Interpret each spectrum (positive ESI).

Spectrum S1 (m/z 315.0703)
77.039   2.4; 95.049   2.2; 101.022   5.9 <C4H5O3+>; 105.033   100.0 <C7H5O+>; 106.038   8.2; 119.036   4.0; 122.003   2.7; 123.043   17.2 <C7H7O2+>; 129.016   1.8; 147.030   6.6 <C5H7O5+>; 149.059   31.2 <C9H9O2+>; 154.052   2.1; 166.064   2.0; 195.066   2.0; 199.095   2.2; 233.026   4.0; 250.071   3.0; 251.059   3.2; 260.968   2.0; 271.035   3.7; 283.086   2.9; 287.001   1.8; 297.029   4.6; 297.064   7.1; 299.062   2.2; 299.167   2.1; 304.118   1.8; 315.072   7.9 <precursor>
ID: Tentatively 2-benzoyloxy-3,4,5-trihydroxyhexanedioic acid, O=C(OC(C(=O)O)C(O)C(O)C(O)C(=O)O)c1ccccc1 (C13H14O9, [M+H]+). Observed at 1.1 min.
Chance of each structure for C13H14O9 [M+H]+: 2-benzoyloxy-3,4,5-trihydroxyhexanedioic acid, O=C(OC(C(=O)O)C(O)C(O)C(O)C(=O)O)c1ccccc1, p=0.62; not listed, p=0.38

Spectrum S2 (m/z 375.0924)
105.033   18.7 <C7H5O+>; 111.044   6.3 <C6H7O2+>; 127.039   100.0 <C6H7O3+>; 145.050   9.2 <C6H9O4+>; 147.045   13.7 <C9H7O2+>; 148.043   6.1; 151.040   7.9; 165.095   7.4; 169.051   9.7; 171.030   5.2 <C7H7O5+>; 177.053   9.7 <C10H9O3+>; 189.039   5.6 <C7H9O6+>; 196.101   6.5; 197.087   6.3; 215.120   5.2; 217.048   5.8 <C12H9O4+>; 218.013   4.7; 235.039   5.2; 237.029   7.2; 254.066   4.7; 256.011   6.7; 272.094   4.9; 279.040   6.1; 289.061   6.1; 309.037   7.2; 328.161   12.4; 351.024   7.2; 365.062   6.5
ID: Ion formula probably C15H19O11+. Observed at 1.1 min.

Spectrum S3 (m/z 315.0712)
77.038   2.1; 101.023   6.9 <C4H5O3+>; 105.033   100.0 <C7H5O+>; 106.036   9.6; 119.033   3.0; 123.044   9.6 <C7H7O2+>; 124.048   1.9; 129.015   3.2; 135.014   1.1; 147.028   7.3 <C5H7O5+>; 149.059   13.2 <C9H9O2+>; 151.068   1.0; 165.041   1.0; 214.032   1.0; 251.052   3.0; 279.047   1.7; 280.056   1.1; 282.133   1.2; 297.060   13.7 <C13H13O8+ (loss of H2O)>; 298.066   2.6; 315.068   1.4 <precursor>
ID: Tentatively 2-benzoyloxy-3,4,5-trihydroxyhexanedioic acid, O=C(OC(C(=O)O)C(O)C(O)C(O)C(=O)O)c1ccccc1 (C13H14O9, [M+H]+). Observed at 1.1 min.
Chance of each structure for C13H14O9 [M+H]+: 2-benzoyloxy-3,4,5-trihydroxyhexanedioic acid, O=C(OC(C(=O)O)C(O)C(O)C(O)C(=O)O)c1ccccc1, p=0.65; not listed, p=0.35

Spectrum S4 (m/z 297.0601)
77.038   5.8 <C6H5+>; 79.051   3.6; 97.101   3.9; 99.080   4.6; 101.057   4.1; 105.034   100.0 <C7H5O+>; 106.039   16.7; 111.008   4.6 <C5H3O3+>; 113.031   4.1; 118.061   5.1; 130.086   4.8; 153.046   4.6; 154.083   3.4; 163.043   3.6; 164.056   3.4; 177.030   3.2; 188.073   3.4; 215.009   3.4; 227.041   6.5; 229.091   4.1; 231.069   1.9; 251.058   5.8; 252.058   4.8; 256.151   3.4; 273.096   2.9; 278.050   11.4; 280.261   3.8; 297.058   20.0 <precursor>
ID: Ion formula probably C13H13O8+. This scan alone may not settle the call. Observed at 1.1 min.

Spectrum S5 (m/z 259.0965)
125.050   1.5; 161.065   1.3; 163.037   1.5; 177.051   3.6; 186.098   1.4; 189.054   11.4 <C11H9O3+ (loss of C4H6O)>; 190.050   1.3; 193.051   2.7; 198.064   1.4; 201.057   4.9; 202.027   1.8; 205.042   4.9; 208.078   1.4; 213.059   1.6; 215.029   2.2; 215.069   2.6 <C13H11O3+ (loss of C2H4O)>; 217.049   4.0 <C12H9O4+ (loss of C3H6)>; 227.069   8.1 <C14H11O3+ (loss of CH4O)>; 228.071   2.8; 229.050   21.2 <C13H9O4+ (loss of C2H6)>; 229.085   3.0 <C14H13O3+ (loss of CH2O)>; 230.052   2.2; 231.054   1.5; 241.091   5.4; 243.064   2.7 <C14H11O4+ (loss of CH4)>; 244.072   3.0; 244.108   1.5; 259.095   100.0 <precursor>
ID: C15H15O4+; most likely C15H14O4 as [M+H]+. No structure assigned. Observed at 1.2 min.
Chance of each structure for C15H14O4 [M+H]+: Xanthoxyletin, COc1c2c(cc3oc(=O)ccc13)OC(C)(C)C=C2, p=0.24; 5-Methoxyseselin, COc1cc2c(c3oc(=O)ccc13)C=CC(C)(C)O2, p=0.07; not listed, p=0.69

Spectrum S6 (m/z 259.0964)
99.073   1.5; 115.054   1.4 <C9H7+>; 165.094   1.4; 170.071   1.4; 171.085   1.5; 174.035   2.1; 184.026   1.5; 189.054   5.5 <C11H9O3+ (loss of C4H6O)>; 199.072   1.5; 200.048   1.5; 201.051   4.9; 202.059   2.5; 202.086   1.7; 203.031   3.2; 205.047   5.2; 215.046   1.5; 217.046   4.3; 218.054   2.0; 227.072   11.7 <C14H11O3+ (loss of CH4O)>; 229.014   2.0; 229.049   22.5 <C13H9O4+ (loss of C2H6)>; 230.056   5.0; 231.100   2.1 <C14H15O3+ (loss of CO)>; 232.105   1.9; 243.066   3.6 <C14H11O4+ (loss of CH4)>; 244.076   1.7; 245.081   1.4 <C14H13O4+ (loss of CH2)>; 259.096   100.0 <precursor>
ID: Ion formula C15H15O4+; adduct and structure open. This scan alone may not settle the call. Observed at 1.2 min.
Chance of each structure for C15H14O4 [M+H]+: 5-Methoxyseselin, COc1cc2c(c3oc(=O)ccc13)C=CC(C)(C)O2, p=0.09; 4-methoxy-8,8-dimethylpyrano[2,3-f]chromen-2-one, COc1cc(=O)oc2c3c(ccc12)OC(C)(C)C=C3, p=0.08; Xanthoxyletin, COc1c2c(cc3oc(=O)ccc13)OC(C)(C)C=C2, p=0.06; Alloxanthoxyletin, COc1cc2oc(=O)ccc2c2c1C=CC(C)(C)O2, p=0.05; not listed, p=0.72

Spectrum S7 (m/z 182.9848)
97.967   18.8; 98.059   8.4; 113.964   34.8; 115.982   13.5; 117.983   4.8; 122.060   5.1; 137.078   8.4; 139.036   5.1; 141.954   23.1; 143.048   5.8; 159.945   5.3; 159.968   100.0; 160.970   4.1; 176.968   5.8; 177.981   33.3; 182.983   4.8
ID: Reads as inorganic or metal-containing ion. Observed at 1.2 min.

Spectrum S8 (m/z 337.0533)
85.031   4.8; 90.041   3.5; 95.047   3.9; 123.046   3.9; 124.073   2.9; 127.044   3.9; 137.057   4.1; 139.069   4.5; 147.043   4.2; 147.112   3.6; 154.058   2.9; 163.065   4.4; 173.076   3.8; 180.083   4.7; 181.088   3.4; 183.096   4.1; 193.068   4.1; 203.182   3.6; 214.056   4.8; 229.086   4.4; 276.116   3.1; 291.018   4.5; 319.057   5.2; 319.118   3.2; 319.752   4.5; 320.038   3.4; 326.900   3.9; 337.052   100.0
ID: Ion formula C13H14NaO9+; adduct and structure open. This ion alone may not settle the call. Observed at 1.2 min.

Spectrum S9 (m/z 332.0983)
77.047   7.3; 95.048   5.4 <C6H7O+>; 101.024   5.2 <C4H5O3+>; 105.033   89.9 <C7H5O+>; 106.036   16.3; 122.058   5.6; 123.042   14.4; 136.074   5.0; 146.060   7.5; 147.030   4.8 <C5H7O5+>; 149.059   100.0 <C9H9O2+>; 155.034   8.8 <C7H7O4+>; 157.081   5.4; 160.002   4.8; 169.060   5.2; 193.036   16.1; 222.001   5.0; 235.085   5.9; 261.019   5.0; 266.999   6.1; 269.059   5.9; 297.008   12.3; 297.062   43.5 <C13H13O8+ (loss of H2O + NH3)>; 310.166   7.1; 313.170   6.9; 314.178   6.3; 315.083   12.5; 330.136   6.1
ID: C13H18NO9+; most likely C13H14O9 as [M+NH4]+. No structure assigned. This scan alone may not settle the call. Observed at 1.2 min.
Chance of each structure for C13H14O9 [M+NH4]+: 2-benzoyloxy-3,4,5-trihydroxyhexanedioic acid, O=C(OC(C(=O)O)C(O)C(O)C(O)C(=O)O)c1ccccc1, p=0.45; O=C(OC(C(O)C(=O)O)C(O)C(O)C(=O)O)c1ccccc1 (in silico), p=0.04; not listed, p=0.51

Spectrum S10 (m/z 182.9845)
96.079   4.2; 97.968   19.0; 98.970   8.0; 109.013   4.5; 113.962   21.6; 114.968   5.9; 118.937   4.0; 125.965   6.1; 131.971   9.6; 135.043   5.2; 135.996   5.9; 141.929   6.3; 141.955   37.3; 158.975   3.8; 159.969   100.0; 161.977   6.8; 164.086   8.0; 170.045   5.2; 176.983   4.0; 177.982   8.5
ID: Reads as inorganic or metal-containing ion. Observed at 1.2 min.

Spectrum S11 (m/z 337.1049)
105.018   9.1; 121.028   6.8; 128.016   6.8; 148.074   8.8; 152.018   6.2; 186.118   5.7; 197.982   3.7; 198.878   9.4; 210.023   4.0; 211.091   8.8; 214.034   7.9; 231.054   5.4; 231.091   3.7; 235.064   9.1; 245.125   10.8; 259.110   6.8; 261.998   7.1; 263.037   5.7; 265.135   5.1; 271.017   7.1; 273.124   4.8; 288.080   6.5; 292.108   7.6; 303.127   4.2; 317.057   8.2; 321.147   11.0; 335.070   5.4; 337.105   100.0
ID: Ion formula probably C18H18NaO5+. This ion alone may not settle the call. Observed at 1.2 min.

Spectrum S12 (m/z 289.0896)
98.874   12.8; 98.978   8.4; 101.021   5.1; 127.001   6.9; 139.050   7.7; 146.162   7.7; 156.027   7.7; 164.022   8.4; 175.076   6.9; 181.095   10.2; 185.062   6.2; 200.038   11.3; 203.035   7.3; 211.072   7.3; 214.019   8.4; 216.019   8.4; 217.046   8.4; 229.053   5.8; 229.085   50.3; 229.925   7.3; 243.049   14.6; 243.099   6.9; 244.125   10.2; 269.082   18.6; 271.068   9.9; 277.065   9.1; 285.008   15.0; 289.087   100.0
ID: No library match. No formula scored well. Mass differences fit HF to 269.082, C2H6O to 243.049. Observed at 1.2 min.

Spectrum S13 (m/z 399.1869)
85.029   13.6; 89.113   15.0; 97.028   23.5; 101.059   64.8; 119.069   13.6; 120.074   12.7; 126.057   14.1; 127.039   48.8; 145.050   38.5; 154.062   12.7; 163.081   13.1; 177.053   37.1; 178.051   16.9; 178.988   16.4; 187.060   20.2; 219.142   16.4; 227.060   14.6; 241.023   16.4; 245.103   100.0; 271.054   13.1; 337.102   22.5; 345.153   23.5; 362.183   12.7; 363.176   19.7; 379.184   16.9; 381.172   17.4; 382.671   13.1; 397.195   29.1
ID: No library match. No formula scored well. Mass differences fit 3 H2O to 345.153. Small ions: 119.069 C5H11O3+, 85.029 C4H5O2+. Observed at 1.2 min.

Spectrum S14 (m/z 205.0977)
115.055   2.5; 118.066   4.2; 130.062   1.6; 142.065   4.0 <C10H8N+ (loss of CH5NO2)>; 143.074   3.7; 144.082   7.4; 146.060   26.7 <C9H8NO+ (loss of C2H5NO)>; 147.063   1.6; 155.057   1.2; 159.094   3.8; 170.064   1.4; 171.064   1.2; 172.033   1.2; 187.070   1.1; 187.929   1.2; 188.070   100.0 <C11H10NO2+ (loss of NH3)>; 189.073   10.4; 205.097   27.4 <precursor>
ID: Likely Tryptophan, NC(Cc1c[nH]c2ccccc12)C(=O)O (C11H12N2O2, [M+H]+). Observed at 1.3 min.
Chance of each structure for C11H12N2O2 [M+H]+: Tryptophan, NC(Cc1c[nH]c2ccccc12)C(=O)O, p=0.83; not listed, p=0.17

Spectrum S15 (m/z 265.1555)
83.053   2.3; 89.112   5.3; 102.058   1.9; 117.030   1.8; 122.066   1.6; 123.048   2.2; 124.991   1.6; 129.019   2.1; 145.027   25.3 <C9H5O2+>; 146.033   2.2; 147.048   2.6; 149.057   7.1; 158.996   1.7; 161.030   1.9; 162.034   1.7; 177.055   100.0 <C10H9O3+ feruloyl acylium>; 177.113   1.7; 178.058   8.9; 186.051   3.4; 203.021   2.5; 223.095   3.1; 238.069   1.6; 244.989   1.6; 247.058   1.6; 248.133   5.7; 251.176   1.8; 253.044   2.3; 265.154   93.5 <precursor>
ID: Likely Feruloylputrescine, COc1cc(C=CC(=O)NCCCCN)ccc1O (C14H20N2O3, [M+H]+). Class: Cinnamic acids and derivatives. This scan alone may not settle the call. Observed at 1.4 min.
Chance of each structure for C14H20N2O3 [M+H]+: Feruloylputrescine, COc1cc(C=CC(=O)NCCCCN)ccc1O, p=0.74; not listed, p=0.26

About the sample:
Source: Citrus sinensis
Acquired on: maXis 4G
Preparation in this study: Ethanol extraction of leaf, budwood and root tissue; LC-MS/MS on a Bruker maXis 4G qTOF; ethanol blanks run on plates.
Sample: setting: orchard grove; strain: Hamlin scion; extract: ethanol; health: Sick; disease rating: 3; material: Leaf; genotype: rootstock Swingle
Data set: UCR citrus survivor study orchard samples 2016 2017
